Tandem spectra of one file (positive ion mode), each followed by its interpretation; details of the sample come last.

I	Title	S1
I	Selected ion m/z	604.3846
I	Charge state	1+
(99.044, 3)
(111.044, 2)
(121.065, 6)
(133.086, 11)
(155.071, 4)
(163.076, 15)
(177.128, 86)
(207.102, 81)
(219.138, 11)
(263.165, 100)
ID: Likely Cc1cc(CCC(=O)OCCOCCOCCOC(=O)CCc2cc(C)c(O)c(C(C)(C)C)c2)cc(C(C)(C)C)c1O (C34H50O8, [M+NH4]+). Likely class: Benzene and substituted derivatives. Retention time: 147 s.
Peak assignments: 263.165 = C16H23O3+; 219.138 = C14H19O2+; 207.102 = C12H15O3+; 177.128 = C12H17O+; 163.076 = C10H11O2+; 121.065 = C8H9O+
Possible structures for C34H50O8 [M+NH4]+ (probability): Cc1cc(CCC(=O)OCCOCCOCCOC(=O)CCc2cc(C)c(O)c(C(C)(C)C)c2)cc(C(C)(C)C)c1O: 82%; none of these: 18%

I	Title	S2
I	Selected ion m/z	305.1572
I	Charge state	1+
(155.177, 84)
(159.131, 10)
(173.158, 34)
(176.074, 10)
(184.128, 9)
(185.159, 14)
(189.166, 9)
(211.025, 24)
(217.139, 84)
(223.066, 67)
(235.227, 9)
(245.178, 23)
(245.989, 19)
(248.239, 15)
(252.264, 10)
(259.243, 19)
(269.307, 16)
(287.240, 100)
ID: Ion formula probably C12H26NaO7+. The call may need more than this one scan. Some main peaks are unassigned, so the spectrum may be mixed. Retention time: 162 s.

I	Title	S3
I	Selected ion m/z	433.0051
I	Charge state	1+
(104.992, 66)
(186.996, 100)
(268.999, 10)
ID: Likely salt cluster ion: C10H15O10Na6+. Retention time: 164 s.

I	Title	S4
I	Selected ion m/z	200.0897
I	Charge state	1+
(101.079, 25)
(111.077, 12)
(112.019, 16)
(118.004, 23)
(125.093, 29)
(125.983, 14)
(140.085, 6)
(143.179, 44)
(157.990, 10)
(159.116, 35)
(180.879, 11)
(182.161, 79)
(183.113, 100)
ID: No confident formula. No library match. Retention time: 172 s.

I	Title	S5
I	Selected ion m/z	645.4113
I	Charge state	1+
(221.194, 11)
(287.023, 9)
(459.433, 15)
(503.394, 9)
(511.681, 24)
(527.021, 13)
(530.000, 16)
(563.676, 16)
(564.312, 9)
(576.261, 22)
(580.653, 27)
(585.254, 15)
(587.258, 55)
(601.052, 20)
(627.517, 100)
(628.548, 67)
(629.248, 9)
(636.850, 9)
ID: Ion formula C36H57N2O8+; adduct and structure open. Another ion of the same compound would help confirm this. Some main peaks are unassigned, so the spectrum may be mixed. Retention time: 181 s.

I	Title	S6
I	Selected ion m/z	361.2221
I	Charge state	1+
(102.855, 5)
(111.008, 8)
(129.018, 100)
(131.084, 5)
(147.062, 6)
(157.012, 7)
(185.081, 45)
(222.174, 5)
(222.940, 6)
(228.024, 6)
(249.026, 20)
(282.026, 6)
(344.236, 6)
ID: Small ions: 129.018 C5H5O4+, 111.008 C5H3O3+. No confident formula. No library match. Retention time: 334 s.

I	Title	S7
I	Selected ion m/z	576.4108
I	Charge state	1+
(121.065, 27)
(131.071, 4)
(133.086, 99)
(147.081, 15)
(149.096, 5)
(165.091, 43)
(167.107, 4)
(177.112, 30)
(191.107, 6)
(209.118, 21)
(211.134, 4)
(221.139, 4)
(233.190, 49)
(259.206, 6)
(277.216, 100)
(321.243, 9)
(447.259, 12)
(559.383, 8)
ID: Tentatively Anapoe-X-114, CC(C)(C)CC(C)(C)c1ccc(OCCOCCOCCOCCOCCOCCOCCOCCO)cc1 (C30H54O9, [M+NH4]+). Likely class: Benzene and substituted derivatives. Retention time: 361 s.
Peak assignments: 559.383 = C30H55O9+ (loss of NH3); 447.259 = C22H39O9+; 277.216 = C18H29O2+; 259.206 = C18H27O+; 233.190 = C16H25O+; 221.139 = C10H21O5+; 209.118 = C12H17O3+; 191.107 = C12H15O2+; 177.112 = C8H17O4+; 165.091 = C10H13O2+; 149.096 = C10H13O+; 147.081 = C10H11O+; 133.086 = C6H13O3+; 131.071 = C6H11O3+; 121.065 = C8H9O+
Possible structures for C30H54O9 [M+NH4]+ (probability): Anapoe-X-114, CC(C)(C)CC(C)(C)c1ccc(OCCOCCOCCOCCOCCOCCOCCOCCO)cc1: 61%; none of these: 39%

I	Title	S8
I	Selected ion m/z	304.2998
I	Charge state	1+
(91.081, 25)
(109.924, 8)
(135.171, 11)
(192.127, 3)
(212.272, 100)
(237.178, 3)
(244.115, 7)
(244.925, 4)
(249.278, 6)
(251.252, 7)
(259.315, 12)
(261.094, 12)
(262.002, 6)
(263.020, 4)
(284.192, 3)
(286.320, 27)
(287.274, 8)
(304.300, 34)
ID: Ion formula probably C21H38N+. This scan alone may not settle the call. Some main peaks are unassigned, so the spectrum may be mixed. Retention time: 364 s.

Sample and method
Source: Homo sapiens
Mass spectrometer: LTQ Orbitrap Velos
Strain: HEK293T cell line
Genotype: ZIKV NS4B expression
Method: positive ion mode lipidomics, LC-MS/MS
Material: cultured cells (lipid extract)
Project: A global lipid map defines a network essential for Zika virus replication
